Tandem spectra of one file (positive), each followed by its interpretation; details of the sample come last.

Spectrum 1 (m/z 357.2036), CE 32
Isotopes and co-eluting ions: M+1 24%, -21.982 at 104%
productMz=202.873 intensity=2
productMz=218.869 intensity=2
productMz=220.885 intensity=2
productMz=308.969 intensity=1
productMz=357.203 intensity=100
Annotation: Ion formula probably C20H30NaO4+. This scan alone may not settle the call. Elutes at 12.6 min.

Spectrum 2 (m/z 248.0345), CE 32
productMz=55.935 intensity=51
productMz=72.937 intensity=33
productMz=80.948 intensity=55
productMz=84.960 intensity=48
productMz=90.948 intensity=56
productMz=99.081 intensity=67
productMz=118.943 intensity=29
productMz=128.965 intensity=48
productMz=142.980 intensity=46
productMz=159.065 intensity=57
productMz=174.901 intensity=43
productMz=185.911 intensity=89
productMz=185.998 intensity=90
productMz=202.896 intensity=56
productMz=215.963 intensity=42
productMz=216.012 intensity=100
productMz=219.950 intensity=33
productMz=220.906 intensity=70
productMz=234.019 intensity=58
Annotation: Reads as inorganic or metal-containing ion. Estimated probability 0.80. The spectrum may be mixed. Elutes at 12.6 min.

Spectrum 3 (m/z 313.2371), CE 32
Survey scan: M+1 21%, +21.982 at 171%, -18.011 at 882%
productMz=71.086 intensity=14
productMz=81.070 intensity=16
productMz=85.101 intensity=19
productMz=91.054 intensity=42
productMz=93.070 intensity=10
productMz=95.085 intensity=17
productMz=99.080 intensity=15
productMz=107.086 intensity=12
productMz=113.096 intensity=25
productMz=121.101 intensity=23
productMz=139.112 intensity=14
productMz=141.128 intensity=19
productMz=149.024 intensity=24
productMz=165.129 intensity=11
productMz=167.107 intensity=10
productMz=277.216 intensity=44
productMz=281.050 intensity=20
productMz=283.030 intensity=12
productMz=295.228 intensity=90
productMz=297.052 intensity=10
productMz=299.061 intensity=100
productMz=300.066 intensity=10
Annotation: Precursor loses 2 H2O to 277.216. Small ions: 141.128 C9H17O+, 121.101 C9H13+, 113.096 C7H13O+, 91.054 C7H7+, 85.101 C6H13+. Elutes at 12.6 min.

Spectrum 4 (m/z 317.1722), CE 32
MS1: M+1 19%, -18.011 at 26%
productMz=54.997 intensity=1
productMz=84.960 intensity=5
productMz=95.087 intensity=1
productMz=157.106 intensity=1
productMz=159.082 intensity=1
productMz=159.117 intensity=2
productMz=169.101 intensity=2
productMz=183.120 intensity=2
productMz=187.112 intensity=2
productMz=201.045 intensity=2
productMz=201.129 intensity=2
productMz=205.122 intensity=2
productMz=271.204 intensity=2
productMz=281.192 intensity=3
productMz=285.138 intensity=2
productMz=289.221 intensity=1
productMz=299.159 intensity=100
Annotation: Ion formula probably C17H26NaO4+. This scan alone may not settle the call. Elutes at 12.6 min.

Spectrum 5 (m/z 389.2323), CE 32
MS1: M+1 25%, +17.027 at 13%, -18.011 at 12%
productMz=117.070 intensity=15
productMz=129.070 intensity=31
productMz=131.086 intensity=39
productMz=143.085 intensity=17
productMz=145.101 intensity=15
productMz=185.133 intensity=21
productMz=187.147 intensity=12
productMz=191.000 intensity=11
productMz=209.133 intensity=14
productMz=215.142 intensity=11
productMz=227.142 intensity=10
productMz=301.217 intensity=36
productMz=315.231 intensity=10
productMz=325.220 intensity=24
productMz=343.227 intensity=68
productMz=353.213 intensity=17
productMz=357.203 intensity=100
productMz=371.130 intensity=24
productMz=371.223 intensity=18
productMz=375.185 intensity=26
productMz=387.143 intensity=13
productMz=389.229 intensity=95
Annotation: Precursor loses 2 H2O to 353.213, CH2O2 to 343.227. Small ions: 145.101 C11H13+, 143.085 C11H11+, 131.086 C10H11+, 129.070 C10H9+, 117.070 C9H9+. Elutes at 12.6 min.

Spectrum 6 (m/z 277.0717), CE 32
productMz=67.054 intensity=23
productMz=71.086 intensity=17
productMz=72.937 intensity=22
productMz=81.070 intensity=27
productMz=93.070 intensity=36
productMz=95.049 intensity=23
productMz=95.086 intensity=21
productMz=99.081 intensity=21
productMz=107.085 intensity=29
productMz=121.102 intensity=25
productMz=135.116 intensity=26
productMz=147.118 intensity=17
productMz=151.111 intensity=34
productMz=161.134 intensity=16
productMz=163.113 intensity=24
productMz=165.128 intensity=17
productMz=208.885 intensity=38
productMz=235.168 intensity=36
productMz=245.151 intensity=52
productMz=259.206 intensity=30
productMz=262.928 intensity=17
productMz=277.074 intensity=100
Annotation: Reads as inorganic or metal-containing ion. This scan alone may not settle the call. Estimated probability 0.78. The spectrum may be mixed. Elutes at 12.6 min.

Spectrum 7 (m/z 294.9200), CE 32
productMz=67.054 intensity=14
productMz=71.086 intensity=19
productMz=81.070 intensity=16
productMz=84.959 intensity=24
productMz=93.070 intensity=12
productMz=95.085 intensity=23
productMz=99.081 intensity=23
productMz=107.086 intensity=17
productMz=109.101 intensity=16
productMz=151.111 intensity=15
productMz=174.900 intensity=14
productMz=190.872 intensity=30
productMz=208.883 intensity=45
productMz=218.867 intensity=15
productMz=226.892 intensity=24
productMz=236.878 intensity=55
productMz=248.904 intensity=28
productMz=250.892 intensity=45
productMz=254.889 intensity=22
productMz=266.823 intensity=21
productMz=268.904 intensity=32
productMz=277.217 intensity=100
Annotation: Reads as inorganic or metal-containing ion. This scan alone may not settle the call. Estimated probability 0.78. The spectrum may be mixed. Elutes at 12.6 min.

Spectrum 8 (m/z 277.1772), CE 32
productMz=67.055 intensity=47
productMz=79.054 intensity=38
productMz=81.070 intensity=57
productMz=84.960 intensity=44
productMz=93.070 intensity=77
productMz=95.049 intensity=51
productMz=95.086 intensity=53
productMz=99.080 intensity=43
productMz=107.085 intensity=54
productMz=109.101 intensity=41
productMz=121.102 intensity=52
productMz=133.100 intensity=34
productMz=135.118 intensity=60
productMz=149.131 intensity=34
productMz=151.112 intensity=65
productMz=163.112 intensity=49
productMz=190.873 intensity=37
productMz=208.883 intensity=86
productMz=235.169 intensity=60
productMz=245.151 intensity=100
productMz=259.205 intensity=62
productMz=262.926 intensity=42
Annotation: Reads as inorganic or metal-containing ion. This scan alone may not settle the call. Estimated probability 0.78. The spectrum may be mixed. Elutes at 12.6 min.

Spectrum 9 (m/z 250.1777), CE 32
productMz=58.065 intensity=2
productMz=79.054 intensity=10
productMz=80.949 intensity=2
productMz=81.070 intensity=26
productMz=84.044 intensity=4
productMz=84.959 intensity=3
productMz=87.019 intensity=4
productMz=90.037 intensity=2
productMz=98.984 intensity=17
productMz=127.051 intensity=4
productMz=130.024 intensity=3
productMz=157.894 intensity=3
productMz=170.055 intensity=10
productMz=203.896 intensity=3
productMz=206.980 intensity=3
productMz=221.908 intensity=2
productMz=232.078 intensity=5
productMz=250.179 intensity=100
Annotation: Ion formula C13H25NNaO2+; adduct and structure open. This ion alone may not settle the call. The spectrum may be mixed. Elutes at 12.6 min.

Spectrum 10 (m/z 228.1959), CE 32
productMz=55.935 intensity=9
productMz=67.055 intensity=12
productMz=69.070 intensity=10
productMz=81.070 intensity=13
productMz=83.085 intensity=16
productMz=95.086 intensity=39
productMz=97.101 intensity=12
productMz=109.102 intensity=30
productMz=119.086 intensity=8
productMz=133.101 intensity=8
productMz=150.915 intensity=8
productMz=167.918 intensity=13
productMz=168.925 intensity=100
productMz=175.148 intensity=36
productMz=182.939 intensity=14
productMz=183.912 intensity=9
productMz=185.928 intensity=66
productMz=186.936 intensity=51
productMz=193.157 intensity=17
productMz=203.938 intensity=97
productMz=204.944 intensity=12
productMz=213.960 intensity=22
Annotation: Ion formula probably C13H26NO2+. The call may need more than this one scan. Some main peaks are unassigned, so the spectrum may be mixed. The spectrum may be mixed. Elutes at 12.6 min.

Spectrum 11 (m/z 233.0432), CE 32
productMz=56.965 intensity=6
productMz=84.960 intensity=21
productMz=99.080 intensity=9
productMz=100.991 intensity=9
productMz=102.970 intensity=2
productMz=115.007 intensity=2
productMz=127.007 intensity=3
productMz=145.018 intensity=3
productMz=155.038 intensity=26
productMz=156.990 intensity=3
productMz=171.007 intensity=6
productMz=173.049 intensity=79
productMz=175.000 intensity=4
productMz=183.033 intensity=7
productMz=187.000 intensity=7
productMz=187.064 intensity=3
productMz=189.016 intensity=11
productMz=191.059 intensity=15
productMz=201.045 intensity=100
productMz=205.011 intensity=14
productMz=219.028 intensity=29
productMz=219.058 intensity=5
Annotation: Not annotated. The spectrum may be mixed. Elutes at 12.6 min.

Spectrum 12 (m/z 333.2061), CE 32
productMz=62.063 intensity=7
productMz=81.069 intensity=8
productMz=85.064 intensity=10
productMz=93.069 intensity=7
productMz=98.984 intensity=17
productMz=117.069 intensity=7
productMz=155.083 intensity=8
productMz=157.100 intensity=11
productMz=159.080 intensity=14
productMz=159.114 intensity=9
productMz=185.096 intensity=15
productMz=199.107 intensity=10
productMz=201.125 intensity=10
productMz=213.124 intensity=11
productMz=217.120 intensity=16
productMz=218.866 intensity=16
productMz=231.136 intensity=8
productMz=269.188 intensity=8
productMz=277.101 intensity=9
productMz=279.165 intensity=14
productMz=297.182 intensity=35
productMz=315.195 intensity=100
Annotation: Precursor loses H2O to 315.195. Ion formula C20H29O4+; adduct and structure open. This scan alone may not settle the call. Estimated probability 0.91. The spectrum may be mixed. Elutes at 12.6 min.

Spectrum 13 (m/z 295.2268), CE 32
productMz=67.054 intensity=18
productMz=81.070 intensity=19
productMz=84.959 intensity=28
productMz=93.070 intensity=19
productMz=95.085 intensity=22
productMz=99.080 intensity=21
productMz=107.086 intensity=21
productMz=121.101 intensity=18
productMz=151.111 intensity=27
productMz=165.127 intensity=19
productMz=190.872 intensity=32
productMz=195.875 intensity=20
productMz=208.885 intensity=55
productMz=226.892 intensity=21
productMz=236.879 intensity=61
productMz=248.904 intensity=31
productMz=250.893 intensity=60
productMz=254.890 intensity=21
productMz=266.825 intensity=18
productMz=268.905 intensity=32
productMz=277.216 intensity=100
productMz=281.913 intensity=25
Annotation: Precursor loses H2O to 277.216. Small ions: 107.086 C8H11+, 99.080 C6H11O+, 95.085 C7H11+, 93.070 C7H9+, 81.070 C6H9+. The spectrum may be mixed. Elutes at 12.6 min.

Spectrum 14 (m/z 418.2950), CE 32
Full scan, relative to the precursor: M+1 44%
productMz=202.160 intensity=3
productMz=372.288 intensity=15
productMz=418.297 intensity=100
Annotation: Ion formula C25H40NO4+; adduct and structure open. This scan alone may not settle the call. Elutes at 12.6 min.

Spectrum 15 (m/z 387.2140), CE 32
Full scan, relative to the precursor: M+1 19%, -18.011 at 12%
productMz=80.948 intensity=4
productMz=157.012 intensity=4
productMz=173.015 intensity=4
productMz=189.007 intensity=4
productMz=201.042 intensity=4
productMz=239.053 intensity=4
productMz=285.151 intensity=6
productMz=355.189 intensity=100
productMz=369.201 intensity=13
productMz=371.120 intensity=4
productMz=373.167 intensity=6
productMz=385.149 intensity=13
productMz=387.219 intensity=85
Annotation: Precursor loses CH4O to 355.189. Formula candidates: C16H36O8P+, score 0.75. Top candidate: [M+H]+ of C16H35O8P. Elutes at 12.6 min.

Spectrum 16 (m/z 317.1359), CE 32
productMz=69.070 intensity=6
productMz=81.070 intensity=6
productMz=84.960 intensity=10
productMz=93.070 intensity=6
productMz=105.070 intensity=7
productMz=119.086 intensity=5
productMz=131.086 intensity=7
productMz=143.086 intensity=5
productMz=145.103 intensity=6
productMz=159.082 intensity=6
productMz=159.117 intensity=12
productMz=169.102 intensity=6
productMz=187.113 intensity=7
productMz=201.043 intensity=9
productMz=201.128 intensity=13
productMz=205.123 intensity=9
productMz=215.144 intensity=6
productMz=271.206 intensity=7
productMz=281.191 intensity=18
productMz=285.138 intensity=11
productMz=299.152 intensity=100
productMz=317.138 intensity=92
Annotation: Small ions: 159.117 C12H15+, 131.086 C10H11+, 105.070 C8H9+, 93.070 C7H9+, 81.070 C6H9+. The spectrum may be mixed. Elutes at 12.6 min.

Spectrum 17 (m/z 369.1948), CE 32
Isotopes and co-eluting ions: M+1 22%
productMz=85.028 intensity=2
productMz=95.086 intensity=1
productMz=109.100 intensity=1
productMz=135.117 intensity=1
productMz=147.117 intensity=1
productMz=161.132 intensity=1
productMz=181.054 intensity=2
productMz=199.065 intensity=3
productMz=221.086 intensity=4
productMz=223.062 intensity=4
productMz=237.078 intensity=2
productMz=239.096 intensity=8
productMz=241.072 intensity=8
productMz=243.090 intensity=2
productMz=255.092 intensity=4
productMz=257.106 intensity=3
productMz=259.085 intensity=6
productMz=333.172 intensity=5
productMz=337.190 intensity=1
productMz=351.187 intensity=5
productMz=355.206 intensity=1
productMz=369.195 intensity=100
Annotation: Small ions: 161.132 C12H17+, 147.117 C11H15+, 135.117 C10H15+, 95.086 C7H11+, 85.028 C4H5O2+. Elutes at 12.6 min.

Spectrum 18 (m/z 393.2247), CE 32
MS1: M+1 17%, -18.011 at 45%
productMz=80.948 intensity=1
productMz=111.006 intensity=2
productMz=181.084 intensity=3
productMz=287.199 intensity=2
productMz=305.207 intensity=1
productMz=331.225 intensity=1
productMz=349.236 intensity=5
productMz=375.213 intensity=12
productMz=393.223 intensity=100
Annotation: Precursor loses CO2 to 349.236. Assigned ions: 349.236 C19H34NaO4+, 287.199 C17H28NaO2+, 181.084 C8H14NaO3+, 111.006 C3H4NaO3+. Likely formula C20H34O6 ([M+Na]+, ion C20H34NaO6+). Elutes at 12.6 min.

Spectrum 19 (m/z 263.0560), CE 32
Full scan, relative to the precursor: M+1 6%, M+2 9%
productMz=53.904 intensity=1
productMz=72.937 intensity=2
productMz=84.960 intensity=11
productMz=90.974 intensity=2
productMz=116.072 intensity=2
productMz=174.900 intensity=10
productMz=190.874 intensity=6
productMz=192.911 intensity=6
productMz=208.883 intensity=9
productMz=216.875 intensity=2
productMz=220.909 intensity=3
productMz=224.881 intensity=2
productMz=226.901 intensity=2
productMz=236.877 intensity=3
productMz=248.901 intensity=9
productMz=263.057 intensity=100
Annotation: Reads as inorganic or metal-containing ion. Estimated probability 0.80. Elutes at 12.6 min.

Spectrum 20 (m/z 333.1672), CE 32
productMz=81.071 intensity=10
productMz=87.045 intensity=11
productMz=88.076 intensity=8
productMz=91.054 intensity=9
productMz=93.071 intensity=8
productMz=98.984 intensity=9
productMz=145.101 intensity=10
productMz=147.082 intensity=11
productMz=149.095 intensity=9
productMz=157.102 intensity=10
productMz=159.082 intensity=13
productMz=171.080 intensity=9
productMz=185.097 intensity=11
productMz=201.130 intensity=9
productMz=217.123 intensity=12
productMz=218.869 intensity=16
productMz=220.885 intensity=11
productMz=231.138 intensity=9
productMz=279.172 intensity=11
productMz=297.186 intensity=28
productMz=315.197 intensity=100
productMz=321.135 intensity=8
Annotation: Small ions: 145.101 C11H13+, 91.054 C7H7+, 87.045 C4H7O2+. The spectrum may be mixed. Elutes at 12.6 min.

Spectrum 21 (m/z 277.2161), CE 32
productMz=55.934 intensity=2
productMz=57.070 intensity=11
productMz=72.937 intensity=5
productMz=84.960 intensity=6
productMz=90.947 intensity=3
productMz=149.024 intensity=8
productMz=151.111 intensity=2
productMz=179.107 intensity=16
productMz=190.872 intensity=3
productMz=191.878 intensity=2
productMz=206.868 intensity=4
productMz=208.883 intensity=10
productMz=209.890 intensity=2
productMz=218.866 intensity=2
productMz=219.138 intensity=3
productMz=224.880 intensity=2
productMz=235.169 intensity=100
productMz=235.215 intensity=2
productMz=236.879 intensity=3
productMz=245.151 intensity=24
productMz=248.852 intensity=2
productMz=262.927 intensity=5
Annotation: Precursor loses C3H6 to 235.169. Likely formula C18H28O2 ([M+H]+, ion C18H29O2+). Estimated probability 0.74. The spectrum may be mixed. Elutes at 12.6 min.

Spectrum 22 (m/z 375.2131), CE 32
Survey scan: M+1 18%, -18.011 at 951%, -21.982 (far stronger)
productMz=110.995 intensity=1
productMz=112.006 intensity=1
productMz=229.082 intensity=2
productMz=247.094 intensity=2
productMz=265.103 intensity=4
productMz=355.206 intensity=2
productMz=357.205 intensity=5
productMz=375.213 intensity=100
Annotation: Ion formula probably C20H32NaO5+. This scan alone may not settle the call. Elutes at 12.6 min.

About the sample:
Organism: Homo sapiens
MS platform: Thermo Q Exactive HF-X Orbitrap
Birth outcome: Not-live birth
Clinical group: normal semen quality
Material: seminal plasma
Sample: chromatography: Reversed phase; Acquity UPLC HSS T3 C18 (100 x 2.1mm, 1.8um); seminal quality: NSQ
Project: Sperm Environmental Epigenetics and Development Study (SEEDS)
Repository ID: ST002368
